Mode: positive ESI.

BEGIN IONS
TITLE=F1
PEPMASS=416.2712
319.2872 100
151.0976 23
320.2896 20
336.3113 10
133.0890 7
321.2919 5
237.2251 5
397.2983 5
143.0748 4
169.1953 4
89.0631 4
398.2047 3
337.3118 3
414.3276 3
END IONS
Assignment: Tentatively 2-[2-(2-dodecoxyethoxy)ethoxy]ethyl hydrogen sulfate, CCCCCCCCCCCCOCCOCCOCCOS(=O)(=O)O or a related isomer (C18H38O7S, [M+NH4]+). RT 6.0 min.
Chance of each structure for C18H38O7S [M+NH4]+: 60% 2-[2-(2-dodecoxyethoxy)ethoxy]ethyl hydrogen sulfate, CCCCCCCCCCCCOCCOCCOCCOS(=O)(=O)O; 40% not listed
Peak assignments: m/z 151.0976 C6H15O4+; m/z 169.1953 C12H25+; m/z 237.2251 C16H29O+; m/z 319.2872 C18H39O4+ (loss of H3NO3S)

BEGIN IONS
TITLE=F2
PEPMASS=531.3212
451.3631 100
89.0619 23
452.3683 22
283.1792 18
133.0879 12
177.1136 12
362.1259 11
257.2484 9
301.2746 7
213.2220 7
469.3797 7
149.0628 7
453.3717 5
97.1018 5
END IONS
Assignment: Fragments with one fitting formula: 97.1018 C7H13+, 89.0619 C4H9O2+. Possible markers: 89.0619 (polyethylene glycol unit). RT 6.2 min.

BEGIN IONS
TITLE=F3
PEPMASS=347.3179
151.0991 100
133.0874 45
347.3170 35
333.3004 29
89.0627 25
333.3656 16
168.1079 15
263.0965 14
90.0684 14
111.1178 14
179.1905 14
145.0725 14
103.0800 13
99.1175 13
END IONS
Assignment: Likely formula C20H42O4 ([M+H]+, ion C20H43O4+). RT 6.9 min.

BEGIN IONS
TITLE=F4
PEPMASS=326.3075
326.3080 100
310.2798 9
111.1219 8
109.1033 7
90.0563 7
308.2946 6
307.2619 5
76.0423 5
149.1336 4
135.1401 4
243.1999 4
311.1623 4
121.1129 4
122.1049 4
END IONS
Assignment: Ion formula C20H40NO2+; adduct and structure open. RT 7.0 min.

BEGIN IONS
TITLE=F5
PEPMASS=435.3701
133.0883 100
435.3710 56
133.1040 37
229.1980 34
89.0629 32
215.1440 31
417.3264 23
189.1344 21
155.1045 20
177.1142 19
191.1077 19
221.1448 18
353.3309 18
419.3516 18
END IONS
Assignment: Tentative composition C24H51O6+. This ion alone may not settle the call. RT 7.4 min.

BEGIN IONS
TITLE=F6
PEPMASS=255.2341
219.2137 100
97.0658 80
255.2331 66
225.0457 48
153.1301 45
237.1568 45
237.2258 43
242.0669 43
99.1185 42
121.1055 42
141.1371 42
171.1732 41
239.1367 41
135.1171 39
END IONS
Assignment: Ion formula C16H31O2+; adduct and structure open. RT 7.5 min.

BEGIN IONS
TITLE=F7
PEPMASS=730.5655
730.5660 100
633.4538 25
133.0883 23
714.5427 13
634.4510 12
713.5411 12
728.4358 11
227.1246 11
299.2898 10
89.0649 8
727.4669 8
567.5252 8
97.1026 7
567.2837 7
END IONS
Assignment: Precursor loses NH3 to 713.5411. Fragments with one fitting formula: 97.1026 C7H13+. RT 7.6 min.

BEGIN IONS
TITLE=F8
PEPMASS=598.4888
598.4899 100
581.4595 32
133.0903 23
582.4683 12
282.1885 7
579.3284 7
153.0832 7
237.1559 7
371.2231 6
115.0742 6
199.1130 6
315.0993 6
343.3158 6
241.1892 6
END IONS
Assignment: Precursor loses NH3 to 581.4595. RT 7.7 min.

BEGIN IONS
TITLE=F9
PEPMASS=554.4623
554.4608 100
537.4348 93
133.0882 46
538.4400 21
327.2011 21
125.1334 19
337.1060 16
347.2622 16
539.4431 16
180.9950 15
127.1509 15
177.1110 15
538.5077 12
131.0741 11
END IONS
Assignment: Precursor loses NH3 to 537.4348. Fragments with one fitting formula: 127.1509 C9H19+, 125.1334 C9H17+. RT 7.7 min.

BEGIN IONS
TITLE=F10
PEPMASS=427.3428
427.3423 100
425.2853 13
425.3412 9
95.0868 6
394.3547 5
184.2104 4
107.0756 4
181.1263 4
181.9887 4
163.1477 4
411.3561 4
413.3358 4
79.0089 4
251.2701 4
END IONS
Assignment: Ion formula C23H48NaO5+; adduct and structure open. This ion alone may not settle the call. RT 7.7 min.

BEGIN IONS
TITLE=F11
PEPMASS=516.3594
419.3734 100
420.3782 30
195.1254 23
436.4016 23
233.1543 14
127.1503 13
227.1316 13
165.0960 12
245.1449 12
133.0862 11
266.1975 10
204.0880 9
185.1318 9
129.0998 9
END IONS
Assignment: Precursor loses SO3 to 436.4016. Fragments with one fitting formula: 127.1503 C9H19+. RT 7.9 min.

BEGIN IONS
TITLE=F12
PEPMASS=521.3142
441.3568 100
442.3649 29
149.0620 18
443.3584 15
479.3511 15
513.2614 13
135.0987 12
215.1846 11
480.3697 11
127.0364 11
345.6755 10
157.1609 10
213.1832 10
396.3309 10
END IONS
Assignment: Precursor loses SO3 to 441.3568. RT 7.9 min.

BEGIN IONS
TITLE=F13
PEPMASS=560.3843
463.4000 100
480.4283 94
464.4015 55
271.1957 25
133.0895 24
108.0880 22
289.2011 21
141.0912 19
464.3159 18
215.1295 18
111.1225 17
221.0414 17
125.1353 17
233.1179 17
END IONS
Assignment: Tentative composition C29H54NO9+. The call may need more than this one scan. RT 8.0 min.

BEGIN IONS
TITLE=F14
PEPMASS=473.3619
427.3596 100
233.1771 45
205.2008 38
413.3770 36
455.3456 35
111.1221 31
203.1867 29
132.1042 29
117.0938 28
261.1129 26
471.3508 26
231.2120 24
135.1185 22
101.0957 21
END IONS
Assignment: Tentative composition C30H49O4+. This scan alone may not settle the call. RT 8.0 min.

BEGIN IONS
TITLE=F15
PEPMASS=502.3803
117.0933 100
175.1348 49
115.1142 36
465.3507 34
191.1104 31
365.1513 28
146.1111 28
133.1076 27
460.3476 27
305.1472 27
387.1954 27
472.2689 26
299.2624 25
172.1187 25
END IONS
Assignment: Fragments with one fitting formula: 115.1142 C7H15O+. RT 8.2 min.

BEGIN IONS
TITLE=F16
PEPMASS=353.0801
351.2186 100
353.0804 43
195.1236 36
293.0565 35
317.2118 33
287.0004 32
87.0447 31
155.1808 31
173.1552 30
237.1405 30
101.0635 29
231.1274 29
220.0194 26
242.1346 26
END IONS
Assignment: Precursor loses C2H4O2 to 293.0565. Fragments with one fitting formula: 87.0447 C4H7O2+. RT 9.9 min.

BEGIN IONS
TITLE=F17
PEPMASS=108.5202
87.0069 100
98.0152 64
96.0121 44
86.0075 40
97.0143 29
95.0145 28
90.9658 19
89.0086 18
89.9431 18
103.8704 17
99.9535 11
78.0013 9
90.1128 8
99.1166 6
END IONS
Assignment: Unassigned. RT 10.0 min.

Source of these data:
Sample origin: Homo sapiens
Mass spectrometer: maXis
Preparation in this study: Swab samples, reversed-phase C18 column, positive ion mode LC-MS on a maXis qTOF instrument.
Material: skin swab, chest
Method: C18 column, positive mode, maXis
Project: Surferbiome Morocco
